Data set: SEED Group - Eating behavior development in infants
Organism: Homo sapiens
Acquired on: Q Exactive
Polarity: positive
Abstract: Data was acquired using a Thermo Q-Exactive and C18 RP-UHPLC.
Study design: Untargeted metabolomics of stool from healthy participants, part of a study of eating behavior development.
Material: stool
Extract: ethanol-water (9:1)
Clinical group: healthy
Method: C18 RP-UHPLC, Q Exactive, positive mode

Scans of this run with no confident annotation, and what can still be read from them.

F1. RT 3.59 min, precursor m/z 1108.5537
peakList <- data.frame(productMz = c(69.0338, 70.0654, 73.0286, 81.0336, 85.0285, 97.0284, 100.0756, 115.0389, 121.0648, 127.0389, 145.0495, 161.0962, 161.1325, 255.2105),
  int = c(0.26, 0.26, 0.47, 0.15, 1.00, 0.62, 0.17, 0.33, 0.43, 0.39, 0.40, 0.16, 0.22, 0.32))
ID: Best ion formula, uncertain: C52H86NO24+.
Peak assignments: m/z 69.0338 C4H5O+; m/z 73.0286 C3H5O2+; m/z 81.0336 C5H5O+; m/z 85.0285 C4H5O2+; m/z 97.0284 C5H5O2+; m/z 115.0389 C5H7O3+; m/z 121.0648 C8H9O+; m/z 127.0389 C6H7O3+; m/z 145.0495 C6H9O4+; m/z 161.0962 C11H13O+; m/z 161.1325 C12H17+; m/z 255.2105 C19H27+

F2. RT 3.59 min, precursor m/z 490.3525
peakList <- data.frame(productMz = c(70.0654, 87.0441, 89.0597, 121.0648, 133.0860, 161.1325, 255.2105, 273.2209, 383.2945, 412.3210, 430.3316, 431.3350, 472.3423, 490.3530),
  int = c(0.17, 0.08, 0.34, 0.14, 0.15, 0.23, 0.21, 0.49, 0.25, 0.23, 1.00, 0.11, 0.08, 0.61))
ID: C29H48NO5+; most likely C29H47NO5 as [M+H]+. No structure assigned. Likely class: Steroids and steroid derivatives.
Peak assignments: m/z 70.0654 C4H8N+; m/z 87.0441 C4H7O2+; m/z 121.0648 C8H9O+; m/z 161.1325 C12H17+; m/z 255.2105 C19H27+; m/z 273.2209 C19H29O+; m/z 383.2945 C26H39O2+; m/z 412.3210 C27H42NO2+ (loss of C2H6O3); m/z 430.3316 C27H44NO3+ (loss of C2H4O2); m/z 472.3423 C29H46NO4+ (loss of H2O); m/z 490.3530 precursor
Possible structures for C29H47NO5 [M+H]+ (probability): CC(=O)OC1CC(CO)CNC12OC1CC3C4CCC5CC(O)CCC5(C)C4CCC3(C)C1C2C (in silico): 17%; none of these: 83%

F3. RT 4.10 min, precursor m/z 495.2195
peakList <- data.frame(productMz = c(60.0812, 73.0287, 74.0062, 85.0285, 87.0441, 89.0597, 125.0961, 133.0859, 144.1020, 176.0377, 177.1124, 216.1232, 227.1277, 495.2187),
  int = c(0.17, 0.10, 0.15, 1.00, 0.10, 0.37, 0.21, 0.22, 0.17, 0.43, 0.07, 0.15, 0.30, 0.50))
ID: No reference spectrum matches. No formula scored well. Fragments with one fitting formula: 144.1020 C7H14NO2+, 125.0961 C8H13O+, 89.0597 C4H9O2+, 87.0441 C4H7O2+, 85.0285 C4H5O2+, 73.0287 C3H5O2+, 60.0812 C3H10N+. Possible markers: 89.0597 (polyethylene glycol unit), 85.0285 (the acylcarnitine marker).

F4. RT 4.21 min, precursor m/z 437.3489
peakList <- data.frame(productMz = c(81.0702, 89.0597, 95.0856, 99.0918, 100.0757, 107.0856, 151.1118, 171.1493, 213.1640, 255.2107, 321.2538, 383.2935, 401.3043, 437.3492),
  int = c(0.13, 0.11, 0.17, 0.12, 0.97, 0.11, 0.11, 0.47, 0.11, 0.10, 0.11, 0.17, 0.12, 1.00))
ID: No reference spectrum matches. Formula candidates: C24H45N4O3+ 0.21. Fragments with one fitting formula: 171.1493 C9H19N2O+, 151.1118 C10H15O+, 107.0856 C8H11+, 100.0757 C5H10NO+, 99.0918 C5H11N2+, 95.0856 C7H11+, 89.0597 C4H9O2+, 81.0702 C6H9+.

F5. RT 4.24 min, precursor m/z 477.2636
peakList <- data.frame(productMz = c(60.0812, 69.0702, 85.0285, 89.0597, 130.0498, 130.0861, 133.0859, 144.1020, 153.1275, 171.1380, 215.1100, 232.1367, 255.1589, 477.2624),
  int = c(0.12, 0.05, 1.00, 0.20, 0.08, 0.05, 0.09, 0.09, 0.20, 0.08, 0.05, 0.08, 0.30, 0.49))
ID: C22H41N2O7S+; most likely C22H40N2O7S as [M+H]+. No structure assigned.
Peak assignments: m/z 60.0812 C3H10N+; m/z 69.0702 C5H9+; m/z 85.0285 C4H5O2+; m/z 89.0597 C4H9O2+; m/z 130.0498 C5H8NO3+; m/z 130.0861 C6H12NO2+; m/z 144.1020 C7H14NO2+; m/z 153.1275 C10H17O+; m/z 171.1380 C10H19O2+; m/z 215.1100 C11H19O2S+; m/z 232.1367 C11H22NO2S+; m/z 255.1589 C14H23O4+; m/z 477.2624 precursor
Possible structures for C22H40N2O7S [M+H]+ (probability): CCCCCCCC(CC(=O)OC(CC(=O)[O-])C[N+](C)(C)C)SCC(NC(C)=O)C(=O)O (in silico): 13%; none of these: 87%

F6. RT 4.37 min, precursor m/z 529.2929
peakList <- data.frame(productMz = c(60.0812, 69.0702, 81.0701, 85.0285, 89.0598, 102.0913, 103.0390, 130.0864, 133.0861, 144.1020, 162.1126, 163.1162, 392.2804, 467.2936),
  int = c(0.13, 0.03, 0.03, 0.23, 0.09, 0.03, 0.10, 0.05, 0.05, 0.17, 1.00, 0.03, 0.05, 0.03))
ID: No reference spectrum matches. Formula candidates: C26H45N2O7S+ 0.33. Fragments with one fitting formula: 162.1126 C7H16NO3+, 144.1020 C7H14NO2+, 130.0864 C6H12NO2+, 103.0390 C4H7O3+, 89.0598 C4H9O2+, 85.0285 C4H5O2+, 60.0812 C3H10N+. Possible markers: 85.0285 (the acylcarnitine marker).

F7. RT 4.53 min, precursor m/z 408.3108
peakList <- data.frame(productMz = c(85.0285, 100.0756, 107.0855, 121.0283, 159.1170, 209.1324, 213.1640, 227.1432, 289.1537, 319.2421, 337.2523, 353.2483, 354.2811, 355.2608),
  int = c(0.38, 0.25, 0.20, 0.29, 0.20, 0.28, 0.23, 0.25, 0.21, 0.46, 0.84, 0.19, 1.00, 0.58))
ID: The ion is C24H42NO4+. Likely class: Steroids and steroid derivatives.
Peak assignments: m/z 85.0285 C4H5O2+; m/z 100.0756 C5H10NO+; m/z 107.0855 C8H11+; m/z 121.0283 C7H5O2+; m/z 159.1170 C12H15+; m/z 209.1324 C16H17+; m/z 213.1640 C16H21+; m/z 319.2421 C24H31+ (loss of H11NO4); m/z 337.2523 C24H33O+ (loss of H9NO3)
Possible structures (probability): Apocholic acid, CC(CCC(=O)O)C1CCC2=C3CCC4CC(O)CCC4(C)C3CC(O)C21C as [M+NH4]+: 16%; 3a,7k-chenodeoxy-cholic-acid, CC(CCC(=O)O)C1CCC2C3C(=O)CC4CC(O)CCC4(C)C3CCC12C as [M+NH4]+: 12%; CC(CCC(N)=O)C1CCC2C3C(O)CC4CC(O)CCC4(C)C3CC(O)C12C as [M+H]+: 9%; none of these: 63%

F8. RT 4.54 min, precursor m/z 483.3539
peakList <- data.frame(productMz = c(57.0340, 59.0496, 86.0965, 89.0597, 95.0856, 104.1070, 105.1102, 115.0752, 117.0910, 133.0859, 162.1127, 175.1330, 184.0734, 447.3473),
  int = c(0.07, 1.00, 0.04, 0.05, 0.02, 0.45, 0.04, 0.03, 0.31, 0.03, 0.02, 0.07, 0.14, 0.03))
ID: C24H51O9+; most likely C24H50O9 as [M+H]+. No structure assigned. Likely class: Organooxygen compounds.
Peak assignments: m/z 57.0340 C3H5O+; m/z 59.0496 C3H7O+; m/z 89.0597 C4H9O2+; m/z 117.0910 C6H13O2+; m/z 175.1330 C9H19O3+; m/z 184.0734 C9H12O4+•
Possible structures for C24H50O9 [M+H]+ (probability): PPG (8), CC(O)COC(C)COC(C)COC(C)COC(C)COC(C)COC(C)COC(C)CO: 30%; CC(O)COC(C)COC(C)COC(C)COCC(C)OCC(C)OCC(C)OCC(C)O: 9%; none of these: 61%

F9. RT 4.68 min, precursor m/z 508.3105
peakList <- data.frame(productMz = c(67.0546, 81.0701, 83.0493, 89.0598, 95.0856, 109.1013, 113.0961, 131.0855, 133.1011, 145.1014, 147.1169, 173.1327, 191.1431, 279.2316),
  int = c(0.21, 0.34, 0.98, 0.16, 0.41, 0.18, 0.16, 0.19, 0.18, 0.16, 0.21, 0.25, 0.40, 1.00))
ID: C24H46NO10+; most likely C24H42O10 as [M+NH4]+. No structure assigned. Likely class: Fatty Acyls. This scan alone may not settle the call.
Peak assignments: m/z 67.0546 C5H7+; m/z 81.0701 C6H9+; m/z 83.0493 C5H7O+; m/z 89.0598 C4H9O2+; m/z 95.0856 C7H11+; m/z 109.1013 C8H13+; m/z 113.0961 C7H13O+; m/z 131.0855 C10H11+; m/z 145.1014 C11H13+; m/z 147.1169 C11H15+; m/z 173.1327 C13H17+; m/z 191.1431 C13H19O+; m/z 279.2316 C18H31O2+
Possible structures for C24H42O10 [M+NH4]+ (probability): 12-Hydroxy-13-O-glucuronoside-octadec-9Z-enoate, CCCCCC(O)C(CC=CCCCCCCCC(=O)O)OC1OC(C(=O)O)C(O)C(O)C1O: 9%; 12-O-Glucuronoside-13-hydroxyoctadec-9Z-enoate, CCCCCC(OC1OC(C(=O)O)C(O)C(O)C1O)C(O)CC=CCCCCCCCC(=O)O: 9%; 9-Hydroxy-10-O-glucuronoside-12Z-octadecenoate, CCCCCC=CCC(OC1OC(C(=O)O)C(O)C(O)C1O)C(O)CCCCCCCC(=O)O: 5%; 10-Hydroxy-octadec-12Z-enoate-9-glucuronide, CCCCCC=CCC(O)C(CCCCCCCC(=O)O)OC1OC(C(=O)O)C(O)C(O)C1O: 4%; none of these: 73%

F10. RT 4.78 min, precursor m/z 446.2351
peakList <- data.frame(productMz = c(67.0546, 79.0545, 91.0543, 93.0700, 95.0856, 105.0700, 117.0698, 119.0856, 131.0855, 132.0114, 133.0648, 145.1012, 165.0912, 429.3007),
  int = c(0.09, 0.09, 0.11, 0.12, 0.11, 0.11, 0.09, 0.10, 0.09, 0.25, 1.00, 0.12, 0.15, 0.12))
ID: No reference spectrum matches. Formula candidates: C25H36NO4S+ 0.75. The first would be C25H35NO4S as [M+H]+. Assuming C25H36NO4S+: main product ions: 165.0912 C10H13O2+, 145.1012 C11H13+, 133.0648 C9H9O+, 132.0114 C4H6NO2S+, 131.0855 C10H11+, 119.0856 C9H11+, 117.0698 C9H9+, 105.0700 C8H9+, 95.0856 C7H11+, 93.0700 C7H9+, 91.0543 C7H7+, 79.0545 C6H7+, 67.0546 C5H7+.

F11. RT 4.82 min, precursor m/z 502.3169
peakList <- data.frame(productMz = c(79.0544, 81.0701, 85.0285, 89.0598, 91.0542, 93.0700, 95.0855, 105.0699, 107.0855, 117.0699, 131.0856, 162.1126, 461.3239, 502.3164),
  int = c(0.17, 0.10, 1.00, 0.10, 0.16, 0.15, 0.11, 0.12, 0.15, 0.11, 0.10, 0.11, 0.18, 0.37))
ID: Tentatively the lipid CAR 22:7;O2 (C29H43NO6, [M+H]+).
Peak assignments: m/z 79.0544 C6H7+; m/z 81.0701 C6H9+; m/z 85.0285 C4H5O2+; m/z 91.0542 C7H7+; m/z 93.0700 C7H9+; m/z 95.0855 C7H11+; m/z 105.0699 C8H9+; m/z 107.0855 C8H11+; m/z 117.0699 C9H9+; m/z 131.0856 C10H11+; m/z 162.1126 C7H16NO3+; m/z 502.3164 precursor

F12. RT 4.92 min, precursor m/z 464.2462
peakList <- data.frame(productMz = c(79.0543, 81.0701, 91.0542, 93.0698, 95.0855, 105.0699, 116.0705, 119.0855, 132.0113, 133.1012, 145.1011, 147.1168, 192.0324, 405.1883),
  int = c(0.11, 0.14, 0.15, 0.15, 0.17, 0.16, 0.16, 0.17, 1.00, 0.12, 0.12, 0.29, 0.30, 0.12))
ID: Best ion formula, uncertain: C25H38NO5S+. Likely class: Carboxylic acids and derivatives.
Peak assignments: m/z 79.0543 C6H7+; m/z 81.0701 C6H9+; m/z 91.0542 C7H7+; m/z 93.0698 C7H9+; m/z 95.0855 C7H11+; m/z 105.0699 C8H9+; m/z 116.0705 C5H10NO2+; m/z 119.0855 C9H11+; m/z 132.0113 C4H6NO2S+; m/z 145.1011 C11H13+; m/z 147.1168 C11H15+; m/z 192.0324 C6H10NO4S+
Possible structures for C25H39NO6S [M+H-H2O]+ (probability): N-acetylleukotriene E4, CCCCCC=CCC=CC=CC=CC(SCC(NC(C)=O)C(=O)O)C(O)CCCC(=O)O: 18%; none of these: 82%

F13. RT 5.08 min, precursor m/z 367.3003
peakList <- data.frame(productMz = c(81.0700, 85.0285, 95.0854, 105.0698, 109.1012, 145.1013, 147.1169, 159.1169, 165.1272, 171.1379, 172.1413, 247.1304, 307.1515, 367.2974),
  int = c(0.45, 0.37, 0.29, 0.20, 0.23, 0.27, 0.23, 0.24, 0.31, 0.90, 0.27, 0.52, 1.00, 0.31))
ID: The ion is C26H39O+. This scan alone may not settle the call.
Peak assignments: m/z 81.0700 C6H9+; m/z 95.0854 C7H11+; m/z 105.0698 C8H9+; m/z 109.1012 C8H13+; m/z 145.1013 C11H13+; m/z 147.1169 C11H15+; m/z 159.1169 C12H15+; m/z 165.1272 C11H17O+; m/z 367.2974 precursor

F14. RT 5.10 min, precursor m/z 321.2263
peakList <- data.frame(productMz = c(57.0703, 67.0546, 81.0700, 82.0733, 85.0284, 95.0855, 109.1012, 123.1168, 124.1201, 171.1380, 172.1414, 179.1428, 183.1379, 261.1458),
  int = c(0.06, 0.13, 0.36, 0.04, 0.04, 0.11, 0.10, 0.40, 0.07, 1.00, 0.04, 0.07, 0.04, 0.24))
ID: Best ion formula, uncertain: C16H33O6+.
Peak assignments: m/z 57.0703 C4H9+; m/z 67.0546 C5H7+; m/z 81.0700 C6H9+; m/z 95.0855 C7H11+; m/z 109.1012 C8H13+; m/z 123.1168 C9H15+; m/z 171.1380 C10H19O2+

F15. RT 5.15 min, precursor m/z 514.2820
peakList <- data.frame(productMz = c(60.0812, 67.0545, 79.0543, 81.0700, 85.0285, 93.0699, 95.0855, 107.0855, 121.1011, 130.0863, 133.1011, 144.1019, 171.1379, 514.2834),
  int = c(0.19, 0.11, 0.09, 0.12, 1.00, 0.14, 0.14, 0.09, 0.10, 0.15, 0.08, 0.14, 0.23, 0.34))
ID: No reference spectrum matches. Formula candidates: C26H44NO7S+ 0.80. Assuming C26H44NO7S+: assigned ions: 171.1379 C10H19O2+, 144.1019 C7H14NO2+, 130.0863 C6H12NO2+, 121.1011 C9H13+, 107.0855 C8H11+, 95.0855 C7H11+, 93.0699 C7H9+, 85.0285 C4H5O2+, 81.0700 C6H9+, 79.0543 C6H7+, 67.0545 C5H7+, 60.0812 C3H10N+.

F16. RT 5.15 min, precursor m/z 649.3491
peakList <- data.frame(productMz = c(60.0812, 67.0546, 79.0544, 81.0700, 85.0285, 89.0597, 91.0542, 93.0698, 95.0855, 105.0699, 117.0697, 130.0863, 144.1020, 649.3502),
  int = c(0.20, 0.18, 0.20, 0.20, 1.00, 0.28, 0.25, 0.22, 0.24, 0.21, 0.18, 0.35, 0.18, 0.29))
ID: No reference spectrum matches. No formula scored well. Fragments with one fitting formula: 144.1020 C7H14NO2+, 130.0863 C6H12NO2+, 117.0697 C9H9+, 105.0699 C8H9+, 95.0855 C7H11+, 93.0698 C7H9+, 91.0542 C7H7+, 89.0597 C4H9O2+, 85.0285 C4H5O2+, 81.0700 C6H9+, 79.0544 C6H7+, 67.0546 C5H7+, 60.0812 C3H10N+. Possible markers: 91.0542 (benzyl or tropylium), 89.0597 (polyethylene glycol unit), 85.0285 (the acylcarnitine marker).

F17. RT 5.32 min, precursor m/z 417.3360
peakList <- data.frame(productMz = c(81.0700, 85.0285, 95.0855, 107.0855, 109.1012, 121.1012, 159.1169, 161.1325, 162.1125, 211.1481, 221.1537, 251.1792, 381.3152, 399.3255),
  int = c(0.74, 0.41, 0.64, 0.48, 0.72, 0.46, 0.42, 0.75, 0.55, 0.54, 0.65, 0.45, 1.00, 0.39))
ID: C27H45O3+; most likely C27H48O5 as [M+H-2H2O]+. No structure assigned. Likely class: Steroids and steroid derivatives.
Peak assignments: m/z 81.0700 C6H9+; m/z 85.0285 C4H5O2+; m/z 95.0855 C7H11+; m/z 107.0855 C8H11+; m/z 109.1012 C8H13+; m/z 121.1012 C9H13+; m/z 159.1169 C12H15+; m/z 161.1325 C12H17+; m/z 211.1481 C16H19+; m/z 221.1537 C14H21O2+; m/z 381.3152 C27H41O+ (loss of 2 H2O); m/z 399.3255 C27H43O2+ (loss of H2O)
Possible structures for C27H48O5 [M+H-2H2O]+ (probability): CC(CO)CC(O)CC(C)C1CCC2C3C(O)CC4CC(O)CCC4(C)C3CC(O)C12C: 6%; Latimerol, CC(CCCC(CO)CO)C1CCC2C3C(O)CC4CC(O)CCC4(C)C3CC(O)C12C: 5%; 5beta-Bufol, CC(CCCC(C)(O)CO)C1CCC2C3C(O)CC4CC(O)CCC4(C)C3CC(O)C12C: 4%; none of these: 85%

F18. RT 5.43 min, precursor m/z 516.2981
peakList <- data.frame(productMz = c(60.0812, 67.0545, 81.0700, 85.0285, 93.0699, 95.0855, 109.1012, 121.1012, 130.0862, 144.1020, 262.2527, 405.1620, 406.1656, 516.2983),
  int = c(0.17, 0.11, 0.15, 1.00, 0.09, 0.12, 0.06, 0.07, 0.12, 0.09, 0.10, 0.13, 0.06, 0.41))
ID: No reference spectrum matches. Formula candidates: C26H46NO7S+ 0.68. The first would be C26H45NO7S as [M+H]+. Assuming C26H46NO7S+: fragments: 262.2527 C18H32N+, 144.1020 C7H14NO2+, 130.0862 C6H12NO2+, 121.1012 C9H13+, 109.1012 C8H13+, 95.0855 C7H11+, 93.0699 C7H9+, 85.0285 C4H5O2+, 81.0700 C6H9+, 67.0545 C5H7+, 60.0812 C3H10N+.

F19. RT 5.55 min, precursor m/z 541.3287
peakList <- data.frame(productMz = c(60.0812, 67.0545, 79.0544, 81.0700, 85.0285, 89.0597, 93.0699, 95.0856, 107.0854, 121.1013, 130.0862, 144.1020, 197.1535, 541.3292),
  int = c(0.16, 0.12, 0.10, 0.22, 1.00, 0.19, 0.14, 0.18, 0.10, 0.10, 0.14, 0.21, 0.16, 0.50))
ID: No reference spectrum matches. Formula candidates: C28H49N2O6S+ 0.24. Fragments with one fitting formula: 144.1020 C7H14NO2+, 130.0862 C6H12NO2+, 121.1013 C9H13+, 107.0854 C8H11+, 95.0856 C7H11+, 93.0699 C7H9+, 89.0597 C4H9O2+, 85.0285 C4H5O2+, 81.0700 C6H9+, 79.0544 C6H7+, 67.0545 C5H7+, 60.0812 C3H10N+. Possible markers: 89.0597 (polyethylene glycol unit), 85.0285 (the acylcarnitine marker).

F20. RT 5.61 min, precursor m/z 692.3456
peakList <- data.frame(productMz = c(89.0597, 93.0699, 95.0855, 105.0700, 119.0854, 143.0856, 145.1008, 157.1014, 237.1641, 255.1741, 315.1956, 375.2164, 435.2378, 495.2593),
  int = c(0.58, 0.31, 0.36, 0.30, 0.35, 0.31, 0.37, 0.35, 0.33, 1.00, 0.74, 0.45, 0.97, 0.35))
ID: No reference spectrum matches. Formula candidates: C32H54NO15+ 0.16. Fragments with one fitting formula: 157.1014 C12H13+, 145.1008 C11H13+, 143.0856 C11H11+, 119.0854 C9H11+, 105.0700 C8H9+, 95.0855 C7H11+, 93.0699 C7H9+, 89.0597 C4H9O2+. Possible markers: 89.0597 (polyethylene glycol unit).

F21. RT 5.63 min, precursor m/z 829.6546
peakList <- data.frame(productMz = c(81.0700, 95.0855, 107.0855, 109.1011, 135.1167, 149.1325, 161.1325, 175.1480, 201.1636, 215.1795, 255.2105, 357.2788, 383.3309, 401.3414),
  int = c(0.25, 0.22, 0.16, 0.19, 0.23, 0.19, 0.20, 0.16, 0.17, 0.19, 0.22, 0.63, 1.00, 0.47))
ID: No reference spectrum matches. No formula scored well. Fragments with one fitting formula: 161.1325 C12H17+, 149.1325 C11H17+, 135.1167 C10H15+, 109.1011 C8H13+, 107.0855 C8H11+, 95.0855 C7H11+, 81.0700 C6H9+.

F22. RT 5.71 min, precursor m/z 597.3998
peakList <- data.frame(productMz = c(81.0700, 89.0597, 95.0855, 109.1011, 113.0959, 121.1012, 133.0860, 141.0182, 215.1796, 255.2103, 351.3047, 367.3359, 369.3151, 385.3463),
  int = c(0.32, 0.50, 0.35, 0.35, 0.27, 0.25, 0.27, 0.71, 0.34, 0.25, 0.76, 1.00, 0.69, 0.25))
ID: C33H57O9+; most likely C33H56O9 as [M+H]+. No structure assigned. Likely class: Steroids and steroid derivatives.
Peak assignments: m/z 81.0700 C6H9+; m/z 95.0855 C7H11+; m/z 109.1011 C8H13+; m/z 113.0959 C7H13O+; m/z 121.1012 C9H13+; m/z 141.0182 C6H5O4+; m/z 215.1796 C16H23+; m/z 255.2103 C19H27+; m/z 367.3359 C27H43+; m/z 369.3151 C26H41O+; m/z 385.3463 C27H45O+

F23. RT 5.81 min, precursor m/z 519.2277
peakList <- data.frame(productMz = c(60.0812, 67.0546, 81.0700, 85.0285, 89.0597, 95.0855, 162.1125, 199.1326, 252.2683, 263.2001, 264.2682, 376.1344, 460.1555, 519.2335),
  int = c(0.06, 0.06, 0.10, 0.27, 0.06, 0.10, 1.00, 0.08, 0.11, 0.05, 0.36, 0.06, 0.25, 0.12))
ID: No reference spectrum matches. No formula scored well. Mass differences fit C3H9N to 460.1555. Fragments with one fitting formula: 162.1125 C7H16NO3+, 95.0855 C7H11+, 89.0597 C4H9O2+, 85.0285 C4H5O2+, 81.0700 C6H9+, 67.0546 C5H7+, 60.0812 C3H10N+. Possible markers: 85.0285 (the acylcarnitine marker).

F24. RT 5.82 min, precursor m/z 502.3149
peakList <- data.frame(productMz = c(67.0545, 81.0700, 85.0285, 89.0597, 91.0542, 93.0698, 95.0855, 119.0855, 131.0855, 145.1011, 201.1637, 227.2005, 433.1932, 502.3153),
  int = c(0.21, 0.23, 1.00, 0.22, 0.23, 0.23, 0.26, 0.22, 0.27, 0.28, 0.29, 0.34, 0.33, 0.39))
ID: Tentatively the lipid CAR 22:7;O2 (C29H43NO6, [M+H]+).
Peak assignments: m/z 67.0545 C5H7+; m/z 81.0700 C6H9+; m/z 85.0285 C4H5O2+; m/z 91.0542 C7H7+; m/z 93.0698 C7H9+; m/z 95.0855 C7H11+; m/z 119.0855 C9H11+; m/z 131.0855 C10H11+; m/z 145.1011 C11H13+; m/z 201.1637 C15H21+; m/z 227.2005 C14H27O2+; m/z 502.3153 precursor

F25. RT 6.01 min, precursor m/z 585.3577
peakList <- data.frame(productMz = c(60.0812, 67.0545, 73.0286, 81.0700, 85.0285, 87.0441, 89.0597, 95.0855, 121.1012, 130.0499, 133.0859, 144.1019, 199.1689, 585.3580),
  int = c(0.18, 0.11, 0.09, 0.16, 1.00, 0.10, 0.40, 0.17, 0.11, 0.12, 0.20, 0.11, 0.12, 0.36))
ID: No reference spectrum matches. Formula candidates: C26H53N2O12+ 0.11. Fragments with one fitting formula: 144.1019 C7H14NO2+, 130.0499 C5H8NO3+, 121.1012 C9H13+, 95.0855 C7H11+, 89.0597 C4H9O2+, 87.0441 C4H7O2+, 85.0285 C4H5O2+, 81.0700 C6H9+, 73.0286 C3H5O2+, 67.0545 C5H7+, 60.0812 C3H10N+. Possible markers: 89.0597 (polyethylene glycol unit), 85.0285 (the acylcarnitine marker).

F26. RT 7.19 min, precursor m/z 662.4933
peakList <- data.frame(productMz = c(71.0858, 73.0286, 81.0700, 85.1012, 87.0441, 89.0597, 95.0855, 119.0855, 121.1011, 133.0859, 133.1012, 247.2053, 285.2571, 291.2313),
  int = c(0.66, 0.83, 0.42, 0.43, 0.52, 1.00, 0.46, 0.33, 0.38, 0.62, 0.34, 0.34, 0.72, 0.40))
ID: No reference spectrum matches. No formula scored well. Fragments with one fitting formula: 121.1011 C9H13+, 119.0855 C9H11+, 95.0855 C7H11+, 89.0597 C4H9O2+, 87.0441 C4H7O2+, 85.1012 C6H13+, 81.0700 C6H9+, 73.0286 C3H5O2+, 71.0858 C5H11+. Possible markers: 89.0597 (polyethylene glycol unit).

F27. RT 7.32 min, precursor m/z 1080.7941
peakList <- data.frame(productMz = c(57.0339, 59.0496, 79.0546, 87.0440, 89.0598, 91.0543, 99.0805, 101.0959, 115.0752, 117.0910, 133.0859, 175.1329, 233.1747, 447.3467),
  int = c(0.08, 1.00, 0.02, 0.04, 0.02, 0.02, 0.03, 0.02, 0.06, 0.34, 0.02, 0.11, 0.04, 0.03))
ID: Tentatively CC(O)COC(C)COC(C)COC(C)COC(C)COC(C)COC(C)COC(C)COC(C)COC(C)COC(C)COC(C)COC(C)COC(C)COC(C)COC(C)COC(C)COC(C)CO (C54H110O19, [M+NH4]+). Likely class: Organooxygen compounds.
Peak assignments: m/z 57.0339 C3H5O+; m/z 59.0496 C3H7O+; m/z 115.0752 C6H11O2+; m/z 117.0910 C6H13O2+; m/z 175.1329 C9H19O3+
Possible structures for C54H110O19 [M+NH4]+ (probability): CC(O)COC(C)COC(C)COC(C)COC(C)COC(C)COC(C)COC(C)COC(C)COC(C)COC(C)COC(C)COC(C)COC(C)COC(C)COC(C)COC(C)COC(C)CO: 56%; none of these: 44%

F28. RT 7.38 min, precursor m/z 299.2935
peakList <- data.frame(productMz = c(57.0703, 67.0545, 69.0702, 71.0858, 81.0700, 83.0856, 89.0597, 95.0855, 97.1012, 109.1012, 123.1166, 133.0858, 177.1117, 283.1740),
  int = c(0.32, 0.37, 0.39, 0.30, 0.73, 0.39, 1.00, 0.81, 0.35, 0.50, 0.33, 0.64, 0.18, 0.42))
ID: C19H39O2+; most likely C19H38O2 as [M+H]+. No structure assigned.
Peak assignments: m/z 57.0703 C4H9+; m/z 67.0545 C5H7+; m/z 69.0702 C5H9+; m/z 71.0858 C5H11+; m/z 81.0700 C6H9+; m/z 83.0856 C6H11+; m/z 95.0855 C7H11+; m/z 97.1012 C7H13+; m/z 109.1012 C8H13+; m/z 123.1166 C9H15+

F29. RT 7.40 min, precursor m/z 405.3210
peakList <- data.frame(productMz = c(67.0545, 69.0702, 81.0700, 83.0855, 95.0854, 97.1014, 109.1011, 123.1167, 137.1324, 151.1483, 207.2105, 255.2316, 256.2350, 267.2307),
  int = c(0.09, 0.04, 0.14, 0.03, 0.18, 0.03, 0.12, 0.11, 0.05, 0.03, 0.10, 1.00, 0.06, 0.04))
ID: Best ion formula, uncertain: C22H45O6+. This ion alone may not settle the call.
Peak assignments: m/z 67.0545 C5H7+; m/z 69.0702 C5H9+; m/z 81.0700 C6H9+; m/z 95.0854 C7H11+; m/z 109.1011 C8H13+; m/z 123.1167 C9H15+; m/z 137.1324 C10H17+; m/z 207.2105 C15H27+; m/z 255.2316 C16H31O2+
